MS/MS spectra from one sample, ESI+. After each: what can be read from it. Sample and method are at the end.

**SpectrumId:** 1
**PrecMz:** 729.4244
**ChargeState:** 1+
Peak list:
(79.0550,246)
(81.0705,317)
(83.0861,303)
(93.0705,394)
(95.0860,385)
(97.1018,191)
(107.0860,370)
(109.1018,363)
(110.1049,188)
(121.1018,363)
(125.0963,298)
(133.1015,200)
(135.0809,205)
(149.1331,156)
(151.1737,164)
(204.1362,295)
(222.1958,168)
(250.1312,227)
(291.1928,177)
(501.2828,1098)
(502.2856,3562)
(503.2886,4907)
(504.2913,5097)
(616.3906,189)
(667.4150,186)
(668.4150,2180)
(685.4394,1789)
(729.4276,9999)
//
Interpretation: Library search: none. No formula scored well. Fragments with one fitting formula: 125.0963 C8H13O+, 121.1018 C9H13+, 107.0860 C8H11+, 95.0860 C7H11+, 93.0705 C7H9+, 83.0861 C6H11+. Elutes at 12.2 min.

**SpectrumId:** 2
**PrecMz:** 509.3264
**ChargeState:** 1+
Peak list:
(79.0549,2961) [C6H7+]
(81.0705,5214) [C6H9+]
(83.0497,5244) [C5H7O+]
(89.0603,9999)
(91.0547,4011) [C7H7+]
(93.0704,6313) [C7H9+]
(95.0860,6865) [C7H11+]
(100.0397,2815)
(105.0703,5302) [C8H9+]
(107.0859,7792) [C8H11+]
(109.0650,3066) [C7H9O+]
(109.1016,5551) [C8H13+]
(119.0857,5483) [C9H11+]
(121.1013,6249) [C9H13+]
(123.0806,4196) [C8H11O+]
(131.0857,3296) [C10H11+]
(133.0858,3584)
(133.1011,4458) [C10H13+]
(138.0551,2815)
(144.0292,3410)
(145.1014,4272) [C11H13+]
(147.1172,3349) [C11H15+]
(161.0962,3178) [C11H13O+]
(163.1118,2959) [C11H15O+]
(182.0449,2981)
(420.2166,3650)
(475.2593,8227)
(493.2677,8110)
//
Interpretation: Best ion formula, uncertain: C32H45O5+. This scan alone may not settle the call. Confidence 0.77. Elutes at 12.3 min.

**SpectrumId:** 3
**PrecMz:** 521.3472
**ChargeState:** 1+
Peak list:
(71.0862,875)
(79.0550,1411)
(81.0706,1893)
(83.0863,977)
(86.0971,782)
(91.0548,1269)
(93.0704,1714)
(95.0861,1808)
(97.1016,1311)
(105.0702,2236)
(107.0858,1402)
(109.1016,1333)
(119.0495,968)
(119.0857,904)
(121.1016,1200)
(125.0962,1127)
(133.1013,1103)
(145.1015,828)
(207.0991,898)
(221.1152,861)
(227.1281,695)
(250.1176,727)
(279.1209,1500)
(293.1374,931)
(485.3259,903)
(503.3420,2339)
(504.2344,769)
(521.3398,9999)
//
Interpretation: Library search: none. No formula scored well. Losses from the precursor: 2 H2O to 485.3259. Fragments with one fitting formula: 145.1015 C11H13+, 133.1013 C10H13+, 125.0962 C8H13O+, 121.1016 C9H13+, 119.0857 C9H11+, 109.1016 C8H13+, 107.0858 C8H11+, 105.0702 C8H9+, 97.1016 C7H13+, 95.0861 C7H11+, 93.0704 C7H9+, 91.0548 C7H7+. Possible markers: 91.0548 (benzyl or tropylium). Elutes at 12.1 min.

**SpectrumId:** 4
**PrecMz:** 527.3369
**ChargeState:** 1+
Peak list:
(71.0862,2578) [C5H11+]
(81.0705,3564) [C6H9+]
(83.0498,3908) [C5H7O+]
(85.1018,2502) [C6H13+]
(89.0602,9999)
(90.0635,1700)
(91.0547,1798) [C7H7+]
(93.0704,4077) [C7H9+]
(95.0496,2773) [C6H7O+]
(95.0860,5312) [C7H11+]
(105.0703,3081) [C8H9+]
(107.0860,4941) [C8H11+]
(108.0893,2147)
(109.0652,2688) [C7H9O+]
(109.1016,2739) [C8H13+]
(119.0858,3381) [C9H11+]
(121.0652,1889) [C8H9O+]
(121.1013,3061) [C9H13+]
(123.0806,3276) [C8H11O+]
(133.0859,4067)
(133.1012,3803) [C10H13+]
(135.0806,1708) [C9H11O+]
(145.1014,2922) [C11H13+]
(159.1172,1694) [C12H15+]
(161.0962,3178) [C11H13O+]
(162.0995,2120)
(171.1170,1643) [C13H15+]
(173.1328,2289) [C13H17+]
//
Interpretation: Best ion formula, uncertain: C32H47O6+. This scan alone may not settle the call. Confidence 0.81. Elutes at 12.2 min.

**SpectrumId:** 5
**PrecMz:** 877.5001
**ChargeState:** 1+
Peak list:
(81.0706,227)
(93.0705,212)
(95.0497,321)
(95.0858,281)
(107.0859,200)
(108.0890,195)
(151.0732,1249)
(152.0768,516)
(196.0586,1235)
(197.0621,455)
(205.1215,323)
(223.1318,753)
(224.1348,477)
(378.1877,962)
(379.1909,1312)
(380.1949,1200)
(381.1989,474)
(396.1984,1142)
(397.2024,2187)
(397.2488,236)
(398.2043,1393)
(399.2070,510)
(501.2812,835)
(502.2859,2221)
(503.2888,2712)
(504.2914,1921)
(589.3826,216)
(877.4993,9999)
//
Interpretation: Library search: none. No formula scored well. Fragments with one fitting formula: 107.0859 C8H11+, 95.0858 C7H11+, 95.0497 C6H7O+, 93.0705 C7H9+. Elutes at 12.2 min.

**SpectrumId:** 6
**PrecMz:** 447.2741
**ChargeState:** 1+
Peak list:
(79.0549,3540) [C6H7+]
(81.0705,8012) [C6H9+]
(91.0546,4045) [C7H7+]
(93.0704,9999) [C7H9+]
(94.0738,3579)
(95.0497,8817) [C6H7O+]
(95.0860,8432) [C7H11+]
(99.0809,4843) [C6H11O+]
(105.0703,6420) [C8H9+]
(107.0859,8344) [C8H11+]
(109.0652,5908) [C7H9O+]
(109.1016,8852) [C8H13+]
(119.0858,7094) [C9H11+]
(121.0651,4209) [C8H9O+]
(121.1014,5517) [C9H13+]
(123.0808,6908) [C8H11O+]
(127.0391,6196) [C6H7O3+]
(131.0859,3476) [C10H11+]
(133.1013,5434) [C10H13+]
(137.0963,3418) [C9H13O+]
(145.1012,5429) [C11H13+]
(147.1169,3930) [C11H15+]
(161.0961,5341) [C11H13O+]
(162.0994,3318)
(173.1328,3332) [C13H17+]
(174.1362,3549)
(202.1218,5258)
(220.1333,5073)
//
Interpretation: Best ion formula, uncertain: C26H39O6+. Confidence 0.86. Elutes at 12.2 min.

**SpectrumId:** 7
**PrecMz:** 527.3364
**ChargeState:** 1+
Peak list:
(71.0862,1924) [C5H11+]
(81.0705,1835) [C6H9+]
(83.0497,1755) [C5H7O+]
(85.1018,2219) [C6H13+]
(89.0603,9999)
(90.0636,1681)
(93.0703,1986) [C7H9+]
(95.0497,1529) [C6H7O+]
(95.0860,2573) [C7H11+]
(105.0703,1598) [C8H9+]
(107.0860,3056) [C8H11+]
(108.0892,1011)
(109.0652,1449) [C7H9O+]
(109.1016,1410) [C8H13+]
(119.0859,1697) [C9H11+]
(121.0651,1045) [C8H9O+]
(121.1015,1782) [C9H13+]
(123.0807,2162) [C8H11O+]
(133.0865,4096)
(133.1018,1848) [C10H13+]
(134.0895,1319)
(135.0807,1094) [C9H11O+]
(145.1016,1271) [C11H13+]
(161.0961,1902) [C11H13O+]
(162.0998,1000)
(173.1331,1107) [C13H17+]
(177.1128,1221)
(512.3879,1542)
//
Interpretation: Best ion formula, uncertain: C32H47O6+. Confidence 0.78. Elutes at 12.3 min.

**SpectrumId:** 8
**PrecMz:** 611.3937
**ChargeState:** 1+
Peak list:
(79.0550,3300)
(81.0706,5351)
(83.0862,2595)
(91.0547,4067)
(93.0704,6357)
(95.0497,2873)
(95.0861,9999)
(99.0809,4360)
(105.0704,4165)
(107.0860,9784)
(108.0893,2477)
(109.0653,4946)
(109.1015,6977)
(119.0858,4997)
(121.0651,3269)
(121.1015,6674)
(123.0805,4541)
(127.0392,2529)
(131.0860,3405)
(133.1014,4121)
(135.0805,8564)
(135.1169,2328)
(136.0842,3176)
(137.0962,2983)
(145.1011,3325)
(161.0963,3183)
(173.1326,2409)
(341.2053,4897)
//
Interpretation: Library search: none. Formula candidates: C37H55O7+ (86% of fragment height). If right, neutral C37H54O7, [M+H]+. Assuming C37H55O7+: fragment formulas: 173.1326 C13H17+, 161.0963 C11H13O+, 145.1011 C11H13+, 137.0962 C9H13O+, 135.1169 C10H15+, 135.0805 C9H11O+, 133.1014 C10H13+, 131.0860 C10H11+, 127.0392 C6H7O3+, 123.0805 C8H11O+, 121.1015 C9H13+, 121.0651 C8H9O+, 119.0858 C9H11+, 109.1015 C8H13+, 109.0653 C7H9O+, 107.0860 C8H11+, 105.0704 C8H9+, 99.0809 C6H11O+, 95.0861 C7H11+, 95.0497 C6H7O+, 93.0704 C7H9+, 91.0547 C7H7+, 83.0862 C6H11+, 81.0706 C6H9+, 79.0550 C6H7+. Elutes at 12.2 min.

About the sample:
Source: Streptomyces clavuligerus
Instrument: Q Exactive
This injection: extract: methanol; genotype: nocE overexpression
Study: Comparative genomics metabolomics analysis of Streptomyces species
Keywords: Clavulanic acid, Streptomyces, Microbial metabolomics
